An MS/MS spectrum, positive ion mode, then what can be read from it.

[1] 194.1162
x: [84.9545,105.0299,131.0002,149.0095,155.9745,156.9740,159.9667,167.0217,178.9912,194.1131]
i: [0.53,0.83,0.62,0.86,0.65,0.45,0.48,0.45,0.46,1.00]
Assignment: Tentative composition C9H17NNaO2+. This ion alone may not settle the call. Some main peaks are unassigned, so the spectrum may be mixed. Eluted at 16 s.

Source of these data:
Mass spectrometer: maXis 4G
Run type: blank
Study: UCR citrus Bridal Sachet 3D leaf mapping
Tags: citrus, orange, HLB, greening, leaf
MassIVE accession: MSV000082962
